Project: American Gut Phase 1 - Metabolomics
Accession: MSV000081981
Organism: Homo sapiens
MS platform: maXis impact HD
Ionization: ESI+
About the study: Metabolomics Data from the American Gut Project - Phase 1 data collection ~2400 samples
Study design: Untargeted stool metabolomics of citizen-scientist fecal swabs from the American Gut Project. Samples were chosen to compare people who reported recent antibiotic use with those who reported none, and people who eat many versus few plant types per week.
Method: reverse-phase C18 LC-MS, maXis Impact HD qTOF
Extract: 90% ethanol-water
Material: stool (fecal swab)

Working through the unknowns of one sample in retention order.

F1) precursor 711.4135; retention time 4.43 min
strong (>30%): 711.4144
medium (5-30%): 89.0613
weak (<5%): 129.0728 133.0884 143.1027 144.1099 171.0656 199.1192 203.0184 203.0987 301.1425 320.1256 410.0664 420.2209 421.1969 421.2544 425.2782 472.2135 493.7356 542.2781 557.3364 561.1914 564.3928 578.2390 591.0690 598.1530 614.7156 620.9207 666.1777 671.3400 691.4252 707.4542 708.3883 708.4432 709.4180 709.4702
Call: Tentative composition C32H64NaO15+. Another ion of the same compound would help confirm this.

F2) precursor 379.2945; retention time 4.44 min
strong (>30%): 361.2867 [C22H37N2O2+ (H2O lost)] 379.2943 [precursor]
medium (5-30%): 109.1001 [C8H13+] 119.0921 129.0678 136.9440 147.0800 [C10H11O+] 151.0768 157.1011 [C12H13+] 163.0726 175.0821 189.1299 213.1313 247.2045 [C17H27O+ (C5H12N2O2 lost)] 255.1717 [C13H23N2O3+ (C9H16 lost)] 273.1869 344.2570 [C22H34NO2+ (H2O + NH3 lost)] 345.2664 362.2888
weak (<5%): 95.0831 123.0845 135.0786 151.1108 [C10H15O+] 157.0581 161.1343 177.1206 186.1357 199.1459 213.0850 217.1154 291.2105 314.0460 319.1507 325.2683 342.0727 359.2767
Call: Ion C22H39N2O3+, likely [M+H]+ of C22H38N2O3; structure open. A better scan would help confirm this.

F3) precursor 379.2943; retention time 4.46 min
strong (>30%): 361.2845 [C22H37N2O2+ (H2O lost)] 379.2952 [precursor]
medium (5-30%): 123.1189 173.0952 [C12H13O+] 189.1207 194.1198 246.1932 255.1740 273.1788 319.1473 344.2581 [C22H34NO2+ (H2O + NH3 lost)] 362.2840
weak (<5%): 100.0376 109.0357 121.0620 123.0472 128.0589 135.0777 158.1038 159.1212 161.0597 163.0110 163.1100 169.1053 171.1159 [C13H15+] 174.1063 189.0938 217.1251 230.0853 237.1340 247.2029 [C12H27N2O3+ (C10H12 lost)] 312.1594 325.2299 328.9729 340.7015 377.2817
Call: Ion C22H39N2O3+, likely [M+H]+ of C22H38N2O3; structure open. A better scan would help confirm this.

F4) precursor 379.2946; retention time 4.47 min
strong (>30%): 361.2840 [C22H37N2O2+ (H2O lost)] 379.2948 [precursor]
medium (5-30%): 123.0814 [C8H11O+] 273.1847 344.2535 362.2846
weak (<5%): 79.0528 [C6H7+] 80.0694 99.0793 [C6H11O+] 123.0416 123.1162 [C9H15+] 137.0637 137.1308 147.0771 [C5H11N2O3+] 149.0642 156.0911 159.1163 [C12H15+] 161.0634 173.0938 175.1041 183.0661 185.0697 187.0972 201.0333 238.1497 255.1735 261.1997 272.1941 296.1476 297.1649 303.6884 314.1972 321.1716 345.2613 357.1185 362.2415
Call: Tentative composition C22H39N2O3+.

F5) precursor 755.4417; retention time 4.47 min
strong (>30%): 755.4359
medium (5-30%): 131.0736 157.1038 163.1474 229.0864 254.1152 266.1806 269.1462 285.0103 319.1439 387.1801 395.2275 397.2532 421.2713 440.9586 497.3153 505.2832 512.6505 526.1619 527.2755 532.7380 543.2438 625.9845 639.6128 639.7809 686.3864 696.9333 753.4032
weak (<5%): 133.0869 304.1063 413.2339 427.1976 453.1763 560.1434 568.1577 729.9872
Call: Tentative composition C34H68NaO16+. Another ion of the same compound would help confirm this.

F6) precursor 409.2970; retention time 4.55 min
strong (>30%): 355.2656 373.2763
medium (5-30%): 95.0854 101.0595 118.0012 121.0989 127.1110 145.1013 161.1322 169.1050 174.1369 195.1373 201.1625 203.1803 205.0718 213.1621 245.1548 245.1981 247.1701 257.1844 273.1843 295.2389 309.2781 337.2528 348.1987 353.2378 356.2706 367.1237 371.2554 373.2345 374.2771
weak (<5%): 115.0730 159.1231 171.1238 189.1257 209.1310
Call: Ion formula C24H41O5+; adduct and structure open. A better scan would help confirm this.

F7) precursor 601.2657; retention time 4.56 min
strong (>30%): 299.1397 [C17H19N2O3+]
medium (5-30%): 89.0614 133.0833 136.1597 146.0964 [C10H12N+] 164.1063 [C10H14NO+] 172.0752 [C11H10NO+] 177.1099 183.1347 189.1087 201.1503 211.1236 [C14H15N2+] 212.1260 213.1013 [C13H13N2O+] 224.0884 [C6H14N3O6+] 244.1447 [C14H18N3O+] 271.1437 [C16H19N2O2+] 281.1903 [C20H25O+] 285.1246 293.3676 300.1407 301.1438 303.1293 [C11H19N4O6+] 345.1640 397.2365 548.9650
weak (<5%): 166.0932 195.0945 202.0868 [C12H12NO2+] 206.1950 209.1029 210.1143 226.1086 [C11H16NO4+] 292.8813 309.1900 556.0175
Call: Tentative composition C33H37N4O7+. Likely class: Tetrapyrroles and derivatives.

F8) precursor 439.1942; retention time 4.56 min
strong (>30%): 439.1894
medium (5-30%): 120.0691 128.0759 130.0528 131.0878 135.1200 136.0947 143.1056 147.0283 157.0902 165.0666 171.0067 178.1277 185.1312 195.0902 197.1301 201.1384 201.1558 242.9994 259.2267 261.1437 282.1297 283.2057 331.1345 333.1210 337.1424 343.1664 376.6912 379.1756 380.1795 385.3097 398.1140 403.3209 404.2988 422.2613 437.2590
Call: Tentative composition C20H32NaO9+. A better scan would help confirm this.

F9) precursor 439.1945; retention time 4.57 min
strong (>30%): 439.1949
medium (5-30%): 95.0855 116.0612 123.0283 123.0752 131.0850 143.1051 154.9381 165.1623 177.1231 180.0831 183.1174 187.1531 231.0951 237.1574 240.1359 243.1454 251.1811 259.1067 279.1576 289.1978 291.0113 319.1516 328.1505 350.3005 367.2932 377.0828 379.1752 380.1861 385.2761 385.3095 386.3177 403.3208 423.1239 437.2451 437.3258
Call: Tentative composition C20H32NaO9+. A better scan would help confirm this.

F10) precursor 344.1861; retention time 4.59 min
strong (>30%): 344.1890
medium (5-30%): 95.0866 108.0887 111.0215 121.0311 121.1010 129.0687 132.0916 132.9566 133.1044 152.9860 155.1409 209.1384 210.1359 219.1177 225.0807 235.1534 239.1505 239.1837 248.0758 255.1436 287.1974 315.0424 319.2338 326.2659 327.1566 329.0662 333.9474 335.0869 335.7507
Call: Fragments with one fitting formula: 121.1010 C9H13+, 95.0866 C7H11+. No confident formula. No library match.

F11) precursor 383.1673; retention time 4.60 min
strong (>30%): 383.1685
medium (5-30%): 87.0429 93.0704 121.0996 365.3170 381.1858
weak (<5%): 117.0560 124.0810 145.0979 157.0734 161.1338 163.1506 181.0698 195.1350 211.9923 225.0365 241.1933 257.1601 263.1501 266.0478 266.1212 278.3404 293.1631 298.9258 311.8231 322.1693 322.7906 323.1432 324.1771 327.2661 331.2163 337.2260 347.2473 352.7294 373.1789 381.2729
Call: Tentative composition C17H28NaO8+. A better scan would help confirm this.

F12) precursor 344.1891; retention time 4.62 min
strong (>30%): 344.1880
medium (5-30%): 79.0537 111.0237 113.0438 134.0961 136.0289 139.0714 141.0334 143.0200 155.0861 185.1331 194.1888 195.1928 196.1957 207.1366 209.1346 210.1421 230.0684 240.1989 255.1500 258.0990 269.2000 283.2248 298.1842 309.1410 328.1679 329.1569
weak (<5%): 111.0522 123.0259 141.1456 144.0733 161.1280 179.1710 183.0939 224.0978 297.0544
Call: Mass differences fit CH2O2 to 298.1842. Fragments with one fitting formula: 155.0861 C12H11+, 134.0961 C9H12N+, 79.0537 C6H7+. No confident formula. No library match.

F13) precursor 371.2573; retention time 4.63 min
strong (>30%): 371.2580 [precursor]
medium (5-30%): 159.1158 [C12H15+] 335.2381 [C24H31O+ (2 H2O lost)] 353.2475 [C24H33O2+ (H2O lost)] 354.2506 355.2623
weak (<5%): 119.0835 131.0882 133.0990 143.0842 [C11H11+] 145.1014 [C11H13+] 155.0884 157.1003 [C12H13+] 173.1287 177.1263 [C12H17O+ (C12H18O2 lost)] 183.1174 [C14H15+ (C10H20O3 lost)] 185.1295 197.1348 199.1470 [C15H19+ (C9H16O3 lost)] 211.1479 [C16H19+ (C8H16O3 lost)] 213.1640 [C16H21+ (C8H14O3 lost)] 227.1407 239.1781 [C18H23+ (C6H12O3 lost)] 243.1712 245.1566 247.1700 [C16H23O2+ (C8H12O lost)] 252.1871 255.1750 [C18H23O+ (C6H12O2 lost)] 265.1899 271.1699 [C18H23O2+ (C6H12O lost)] 273.1854 [C18H25O2+ (C6H10O lost)] 283.2115 301.2133 [C20H29O2+ (C4H6O lost)] 323.2002 [C22H27O2+ (C2H8O lost)] 336.2396 369.1878
Call: Ion C24H35O3+, likely [M+H-2H2O]+ of C24H38O5; structure open. Likely class: Steroids and steroid derivatives.

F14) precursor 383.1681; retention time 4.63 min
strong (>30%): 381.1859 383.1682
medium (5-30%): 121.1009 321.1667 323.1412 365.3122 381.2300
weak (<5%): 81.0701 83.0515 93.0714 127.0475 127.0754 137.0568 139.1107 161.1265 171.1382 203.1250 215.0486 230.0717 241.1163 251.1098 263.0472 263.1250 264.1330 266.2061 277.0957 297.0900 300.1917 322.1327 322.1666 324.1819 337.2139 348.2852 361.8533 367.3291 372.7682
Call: Tentative composition C17H28NaO8+. A better scan would help confirm this.

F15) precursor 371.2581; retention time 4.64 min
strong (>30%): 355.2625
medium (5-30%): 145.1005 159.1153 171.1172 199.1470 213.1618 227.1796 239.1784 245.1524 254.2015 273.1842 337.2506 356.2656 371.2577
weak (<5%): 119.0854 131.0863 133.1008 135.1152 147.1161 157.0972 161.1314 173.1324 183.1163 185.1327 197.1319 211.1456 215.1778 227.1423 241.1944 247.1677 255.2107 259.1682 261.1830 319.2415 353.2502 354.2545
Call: Ion formula C24H35O3+; adduct and structure open.

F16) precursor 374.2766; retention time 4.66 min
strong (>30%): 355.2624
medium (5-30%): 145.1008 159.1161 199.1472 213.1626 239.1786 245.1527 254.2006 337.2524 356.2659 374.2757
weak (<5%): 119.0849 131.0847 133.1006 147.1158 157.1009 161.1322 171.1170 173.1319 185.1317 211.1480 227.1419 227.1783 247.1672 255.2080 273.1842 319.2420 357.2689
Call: Ion formula C24H37O3+; adduct and structure open. The selected precursor is its M+1 isotope peak.
